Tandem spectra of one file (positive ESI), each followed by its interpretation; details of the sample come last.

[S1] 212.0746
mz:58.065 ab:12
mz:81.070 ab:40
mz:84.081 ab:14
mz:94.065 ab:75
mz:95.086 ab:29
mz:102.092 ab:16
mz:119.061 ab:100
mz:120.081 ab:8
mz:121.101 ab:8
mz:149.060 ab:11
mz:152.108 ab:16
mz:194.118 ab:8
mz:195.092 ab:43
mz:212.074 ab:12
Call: Low-mass fragments fit 152.108 C9H14NO+, 121.101 C9H13+, 120.081 C8H10N+, 95.086 C7H11+, 94.065 C6H8N+, 84.081 C5H10N+, 81.070 C6H9+, 58.065 C3H8N+. RT = 626 s

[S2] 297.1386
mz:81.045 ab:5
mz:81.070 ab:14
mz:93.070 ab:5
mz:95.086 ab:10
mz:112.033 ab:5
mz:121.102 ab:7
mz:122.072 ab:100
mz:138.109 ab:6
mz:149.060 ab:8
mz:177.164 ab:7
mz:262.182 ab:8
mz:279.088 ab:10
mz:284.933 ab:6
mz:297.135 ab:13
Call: Low-mass fragments fit 122.072 C6H8N3+, 121.102 C9H13+, 95.086 C7H11+, 81.070 C6H9+. Formula candidates: C13H21N4O2S+, score 0.46. RT = 622 s

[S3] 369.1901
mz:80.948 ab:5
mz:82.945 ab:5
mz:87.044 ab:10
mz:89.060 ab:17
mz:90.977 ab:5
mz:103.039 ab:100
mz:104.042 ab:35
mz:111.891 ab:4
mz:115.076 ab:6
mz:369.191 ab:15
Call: Low-mass fragments fit 115.076 C6H11O2+, 103.039 C4H7O3+, 89.060 C4H9O2+, 87.044 C4H7O2+. Possible markers: 89.060 (polyethylene glycol unit). RT = 621 s

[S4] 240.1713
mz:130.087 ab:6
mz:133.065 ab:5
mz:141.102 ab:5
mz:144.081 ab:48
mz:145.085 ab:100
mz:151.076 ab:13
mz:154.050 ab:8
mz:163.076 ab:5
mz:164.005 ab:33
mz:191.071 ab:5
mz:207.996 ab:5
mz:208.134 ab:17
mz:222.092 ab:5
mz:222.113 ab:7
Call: Unknown. RT = 635 s

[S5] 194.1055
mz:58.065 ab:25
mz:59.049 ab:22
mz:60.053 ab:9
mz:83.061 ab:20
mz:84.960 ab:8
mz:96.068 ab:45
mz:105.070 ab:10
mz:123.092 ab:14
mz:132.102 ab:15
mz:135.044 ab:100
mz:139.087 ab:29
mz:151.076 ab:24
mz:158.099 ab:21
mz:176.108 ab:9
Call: Low-mass fragments fit 151.076 C9H11O2+, 139.087 C7H11N2O+, 123.092 C7H11N2+, 83.061 C4H7N2+, 59.049 C3H7O+, 58.065 C3H8N+. RT = 620 s

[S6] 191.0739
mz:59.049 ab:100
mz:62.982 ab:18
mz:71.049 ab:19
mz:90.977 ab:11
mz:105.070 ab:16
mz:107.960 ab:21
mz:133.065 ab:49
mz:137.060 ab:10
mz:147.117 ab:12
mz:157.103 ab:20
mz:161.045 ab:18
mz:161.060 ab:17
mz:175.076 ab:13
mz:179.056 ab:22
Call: Low-mass fragments fit 71.049 C4H7O+, 59.049 C3H7O+. RT = 640 s

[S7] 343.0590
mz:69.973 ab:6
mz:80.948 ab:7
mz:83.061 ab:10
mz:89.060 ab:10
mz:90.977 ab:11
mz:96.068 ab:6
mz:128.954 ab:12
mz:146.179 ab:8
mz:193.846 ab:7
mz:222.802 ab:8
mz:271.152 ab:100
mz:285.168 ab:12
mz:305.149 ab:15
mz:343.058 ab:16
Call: Low-mass fragments fit 89.060 C4H9O2+, 83.061 C4H7N2+. RT = 618 s

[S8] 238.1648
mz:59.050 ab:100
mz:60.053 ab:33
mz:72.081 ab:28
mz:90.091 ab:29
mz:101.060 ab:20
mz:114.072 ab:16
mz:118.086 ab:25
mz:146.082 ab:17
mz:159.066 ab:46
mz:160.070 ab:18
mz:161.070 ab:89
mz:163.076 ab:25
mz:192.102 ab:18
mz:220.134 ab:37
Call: Low-mass fragments fit 118.086 C5H12NO2+, 90.091 C4H12NO+, 72.081 C4H10N+, 59.050 C3H7O+. RT = 654 s

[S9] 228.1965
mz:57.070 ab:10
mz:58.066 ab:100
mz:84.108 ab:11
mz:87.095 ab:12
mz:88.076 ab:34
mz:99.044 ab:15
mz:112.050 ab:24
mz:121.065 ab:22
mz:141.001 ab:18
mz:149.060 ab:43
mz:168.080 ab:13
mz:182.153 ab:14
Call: Best ion formula, uncertain: C13H26NO2+. Estimated probability 0.59. RT = 628 s.
Annotated peaks: 121.065 C8H9O+; 99.044 C5H7O2+; 88.076 C4H10NO+; 58.066 C3H8N+; 57.070 C4H9+

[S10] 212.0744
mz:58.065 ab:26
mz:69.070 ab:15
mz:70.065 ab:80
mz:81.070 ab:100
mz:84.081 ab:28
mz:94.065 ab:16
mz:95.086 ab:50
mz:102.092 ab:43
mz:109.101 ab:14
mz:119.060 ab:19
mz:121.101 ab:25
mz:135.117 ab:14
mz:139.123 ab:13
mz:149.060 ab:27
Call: Formula candidates: C10H14NO2S+, score 0.76. If right, neutral C10H13NO2S, [M+H]+. If C10H14NO2S+: fragment formulas: 149.060 C9H9O2+, 121.101 C9H13+, 109.101 C8H13+, 95.086 C7H11+, 94.065 C6H8N+, 84.081 C5H10N+, 81.070 C6H9+, 70.065 C4H8N+, 69.070 C5H9+, 58.065 C3H8N+. RT = 657 s

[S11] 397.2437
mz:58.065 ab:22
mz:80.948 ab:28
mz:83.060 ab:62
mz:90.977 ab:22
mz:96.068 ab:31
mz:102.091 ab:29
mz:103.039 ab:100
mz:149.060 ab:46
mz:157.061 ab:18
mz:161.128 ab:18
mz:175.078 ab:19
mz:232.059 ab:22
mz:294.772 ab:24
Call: Low-mass fragments fit 157.061 C6H9N2O3+, 103.039 C4H7O3+, 102.091 C5H12NO+, 83.060 C4H7N2+, 58.065 C3H8N+. RT = 666 s

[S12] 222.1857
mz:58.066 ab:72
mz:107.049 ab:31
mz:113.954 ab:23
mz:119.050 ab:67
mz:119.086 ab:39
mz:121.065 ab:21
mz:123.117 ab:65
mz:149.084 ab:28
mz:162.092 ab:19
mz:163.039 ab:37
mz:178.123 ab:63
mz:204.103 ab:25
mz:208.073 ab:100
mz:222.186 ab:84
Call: The ion is C14H24NO+. Estimated probability 0.92. RT = 640 s.
Annotated peaks: 222.186 precursor; 178.123 C11H16NO+ (loss of C3H8); 123.117 C9H15+ (loss of C5H9NO); 121.065 C8H9O+; 119.086 C9H11+; 119.050 C8H7O+; 107.049 C7H7O+; 58.066 C3H8N+

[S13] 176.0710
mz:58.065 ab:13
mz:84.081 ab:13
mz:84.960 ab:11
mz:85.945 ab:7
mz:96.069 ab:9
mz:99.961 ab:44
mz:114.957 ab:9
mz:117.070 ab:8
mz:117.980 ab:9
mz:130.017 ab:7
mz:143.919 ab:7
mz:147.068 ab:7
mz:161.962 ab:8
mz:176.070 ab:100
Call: Best ion formula, uncertain: C10H10NO2+. The call may need more than this one scan. RT = 676 s

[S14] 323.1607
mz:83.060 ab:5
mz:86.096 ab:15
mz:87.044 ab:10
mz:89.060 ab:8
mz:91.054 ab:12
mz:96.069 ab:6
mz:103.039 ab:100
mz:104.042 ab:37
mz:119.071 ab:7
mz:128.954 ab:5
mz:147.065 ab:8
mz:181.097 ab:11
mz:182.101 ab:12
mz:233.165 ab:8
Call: C16H23N2O5+; most likely C16H22N2O5 as [M+H]+. No structure assigned. This scan alone may not settle the call. Estimated probability 0.87. RT = 619 s.
Annotated peaks: 233.165 C14H21N2O+ (loss of C2H2O4); 181.097 C9H13N2O2+; 147.065 C6H11O4+; 119.071 C5H11O3+; 103.039 C4H7O3+; 91.054 C7H7+; 89.060 C4H9O2+; 87.044 C4H7O2+; 86.096 C5H12N+; 83.060 C4H7N2+

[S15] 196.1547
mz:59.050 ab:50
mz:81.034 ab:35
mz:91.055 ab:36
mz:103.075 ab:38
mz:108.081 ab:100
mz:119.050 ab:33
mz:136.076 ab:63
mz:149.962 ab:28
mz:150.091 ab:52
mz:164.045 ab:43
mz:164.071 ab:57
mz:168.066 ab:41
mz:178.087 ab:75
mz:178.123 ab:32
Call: Best ion formula, uncertain: C8H22NO4+. The call may need more than this one scan. RT = 619 s

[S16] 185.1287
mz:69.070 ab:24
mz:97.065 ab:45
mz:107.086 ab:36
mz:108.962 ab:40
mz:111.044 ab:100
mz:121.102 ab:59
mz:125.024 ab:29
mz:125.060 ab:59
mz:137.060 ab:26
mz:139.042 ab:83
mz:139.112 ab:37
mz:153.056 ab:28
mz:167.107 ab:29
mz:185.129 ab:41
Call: Best ion formula, uncertain: C9H17N2O2+. The call may need more than this one scan. RT = 674 s

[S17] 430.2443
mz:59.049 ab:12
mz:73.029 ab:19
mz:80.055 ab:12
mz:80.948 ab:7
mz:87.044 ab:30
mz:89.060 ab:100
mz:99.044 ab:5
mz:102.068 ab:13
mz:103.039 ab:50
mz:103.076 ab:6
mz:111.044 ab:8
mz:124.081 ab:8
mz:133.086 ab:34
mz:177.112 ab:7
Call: Formula candidates: C21H36NO8+, score 0.55. If right, neutral C21H32O8, [M+NH4]+. If C21H36NO8+: fragment formulas: 177.112 C8H17O4+, 133.086 C6H13O3+, 111.044 C6H7O2+, 103.076 C5H11O2+, 103.039 C4H7O3+, 99.044 C5H7O2+, 89.060 C4H9O2+, 87.044 C4H7O2+, 73.029 C3H5O2+, 59.049 C3H7O+. RT = 639 s

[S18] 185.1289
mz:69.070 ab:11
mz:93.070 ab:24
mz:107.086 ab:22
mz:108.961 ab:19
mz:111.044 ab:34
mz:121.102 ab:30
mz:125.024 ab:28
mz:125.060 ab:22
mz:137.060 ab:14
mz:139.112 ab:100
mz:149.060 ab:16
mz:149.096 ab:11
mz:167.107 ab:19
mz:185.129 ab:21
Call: Best ion formula, uncertain: C9H17N2O2+. The call may need more than this one scan. RT = 633 s

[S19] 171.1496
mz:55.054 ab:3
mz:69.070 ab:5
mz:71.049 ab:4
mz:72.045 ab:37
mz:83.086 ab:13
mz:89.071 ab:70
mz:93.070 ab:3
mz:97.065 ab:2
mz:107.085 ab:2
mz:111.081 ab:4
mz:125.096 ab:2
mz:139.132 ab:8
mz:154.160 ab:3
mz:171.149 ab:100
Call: [M+H]+ of C9H18N2O; best candidate, uncertain: 3-Cyclohexyl-1,1-dimethylurea, CN(C)C(=O)NC1CCCCC1. Estimated probability 0.63. RT = 666 s.
Ranked candidates for C9H18N2O [M+H]+: 3-Cyclohexyl-1,1-dimethylurea, CN(C)C(=O)NC1CCCCC1 0.63; none of these 0.37
Annotated peaks: 171.149 precursor; 111.081 C7H11O+ (loss of C2H8N2); 93.070 C7H9+ (loss of C2H10N2O); 89.071 C3H9N2O+ (loss of C6H10); 83.086 C6H11+ (loss of C3H8N2O); 72.045 C3H6NO+ (loss of C6H13N); 71.049 C4H7O+; 69.070 C5H9+

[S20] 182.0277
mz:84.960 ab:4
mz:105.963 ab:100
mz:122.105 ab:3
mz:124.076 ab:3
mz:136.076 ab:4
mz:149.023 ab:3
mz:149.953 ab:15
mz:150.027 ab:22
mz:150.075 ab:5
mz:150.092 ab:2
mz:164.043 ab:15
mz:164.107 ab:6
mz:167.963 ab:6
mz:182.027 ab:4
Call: Likely calcium adduct ion: CaC2H12N3O2S+. Estimated probability 0.58. RT = 654 s

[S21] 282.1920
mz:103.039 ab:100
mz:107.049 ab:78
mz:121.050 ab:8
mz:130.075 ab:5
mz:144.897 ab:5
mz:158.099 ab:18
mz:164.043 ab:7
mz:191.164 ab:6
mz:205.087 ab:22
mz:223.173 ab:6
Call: Best ion formula, uncertain: C12H28NO6+. This scan alone may not settle the call. Estimated probability 0.81. RT = 641 s.
Annotated peaks: 121.050 C4H9O4+; 107.049 C7H7O+; 103.039 C4H7O3+

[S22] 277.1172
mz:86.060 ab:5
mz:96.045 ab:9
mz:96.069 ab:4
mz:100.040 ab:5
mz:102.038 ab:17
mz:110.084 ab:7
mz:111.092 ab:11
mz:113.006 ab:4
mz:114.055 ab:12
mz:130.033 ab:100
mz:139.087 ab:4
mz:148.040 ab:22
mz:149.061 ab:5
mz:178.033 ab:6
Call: Low-mass fragments fit 114.055 C5H8NO2+, 111.092 C6H11N2+, 96.045 C5H6NO+, 86.060 C4H8NO+. RT = 658 s

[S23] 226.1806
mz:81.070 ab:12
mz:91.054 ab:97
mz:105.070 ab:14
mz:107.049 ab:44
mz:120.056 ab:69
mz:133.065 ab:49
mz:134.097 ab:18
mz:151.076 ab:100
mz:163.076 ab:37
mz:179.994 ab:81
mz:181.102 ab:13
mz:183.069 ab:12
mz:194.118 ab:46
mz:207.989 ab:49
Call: Best ion formula, uncertain: C13H24NO2+. The call may need more than this one scan. Much of the strong signal is not assigned to this ion. RT = 673 s

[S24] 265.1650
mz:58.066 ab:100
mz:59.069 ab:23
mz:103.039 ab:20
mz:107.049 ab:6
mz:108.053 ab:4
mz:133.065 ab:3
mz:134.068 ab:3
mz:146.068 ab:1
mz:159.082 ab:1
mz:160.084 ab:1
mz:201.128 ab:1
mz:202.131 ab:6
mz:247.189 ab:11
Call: Best ion formula, uncertain: C12H25O6+. This scan alone may not settle the call. Much of the strong signal is not assigned to this ion. RT = 646 s

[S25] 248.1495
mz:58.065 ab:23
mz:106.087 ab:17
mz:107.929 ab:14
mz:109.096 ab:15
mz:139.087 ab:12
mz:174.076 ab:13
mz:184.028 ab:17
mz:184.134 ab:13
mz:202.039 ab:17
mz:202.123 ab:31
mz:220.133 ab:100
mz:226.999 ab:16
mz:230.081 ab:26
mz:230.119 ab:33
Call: Mass differences fit CH2O2 + H2O to 184.134. Low-mass fragments fit 139.087 C7H11N2O+, 106.087 C4H12NO2+, 58.065 C3H8N+. RT = 644 s

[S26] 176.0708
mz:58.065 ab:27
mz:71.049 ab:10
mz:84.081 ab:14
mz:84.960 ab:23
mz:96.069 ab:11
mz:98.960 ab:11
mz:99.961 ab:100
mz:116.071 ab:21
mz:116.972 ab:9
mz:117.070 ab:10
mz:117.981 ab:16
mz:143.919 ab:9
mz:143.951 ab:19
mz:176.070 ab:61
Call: Best ion formula, uncertain: C10H10NO2+. This scan alone may not settle the call. RT = 646 s

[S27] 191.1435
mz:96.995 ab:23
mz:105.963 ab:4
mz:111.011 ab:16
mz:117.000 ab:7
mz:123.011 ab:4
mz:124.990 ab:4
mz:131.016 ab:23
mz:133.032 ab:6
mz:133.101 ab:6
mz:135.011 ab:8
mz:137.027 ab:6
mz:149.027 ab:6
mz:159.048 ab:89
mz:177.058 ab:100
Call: Best ion formula, uncertain: C13H19O+. Much of the strong signal is not assigned to this ion. RT = 672 s

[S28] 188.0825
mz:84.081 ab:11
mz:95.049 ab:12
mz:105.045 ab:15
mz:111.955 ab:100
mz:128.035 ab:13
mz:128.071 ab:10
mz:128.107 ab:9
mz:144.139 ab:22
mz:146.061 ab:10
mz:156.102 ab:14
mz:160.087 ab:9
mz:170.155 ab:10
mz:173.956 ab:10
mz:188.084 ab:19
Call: Low-mass fragments fit 160.087 C9H10N3+, 128.107 C7H14NO+, 105.045 C6H5N2+, 95.049 C6H7O+, 84.081 C5H10N+. RT = 629 s

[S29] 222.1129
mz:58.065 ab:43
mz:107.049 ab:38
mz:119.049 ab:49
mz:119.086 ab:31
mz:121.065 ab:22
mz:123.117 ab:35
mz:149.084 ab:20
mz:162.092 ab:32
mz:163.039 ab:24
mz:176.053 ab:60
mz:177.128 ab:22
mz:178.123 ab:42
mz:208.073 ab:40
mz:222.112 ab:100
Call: Best ion formula, uncertain: C12H16NO3+. Estimated probability 0.89. RT = 637 s.
Ranked candidates: C[N+](C)(C)C(C(=O)[O-])C(O)c1ccc(O)cc1 as [M+H-H2O]+ (in silico) 0.07; [1-carboxy-2-(3,4-dihydroxyphenyl)ethyl]-trimethylazanium, C[N+](C)(C)C(Cc1ccc(O)c(O)c1)C(=O)O as [M+H-H2O]+ 0.03; none of these 0.90
Annotated peaks: 222.112 precursor; 178.123 C11H16NO+ (loss of CO2); 163.039 C9H7O3+ (loss of C3H9N); 162.092 C10H12NO+ (loss of C2H4O2); 149.084 C9H11NO+•; 123.117 C9H15+ (loss of C3HNO3); 121.065 C8H9O+; 119.086 C9H11+; 119.049 C8H7O+; 107.049 C7H7O+; 58.065 C3H8N+

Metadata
Instrument: Q Exactive
Preparation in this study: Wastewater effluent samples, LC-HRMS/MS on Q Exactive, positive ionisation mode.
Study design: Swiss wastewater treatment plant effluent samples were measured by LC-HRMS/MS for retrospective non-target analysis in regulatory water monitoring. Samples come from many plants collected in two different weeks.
Method: positive mode LC-MS/MS Q Exactive
Material: wastewater effluent
Study: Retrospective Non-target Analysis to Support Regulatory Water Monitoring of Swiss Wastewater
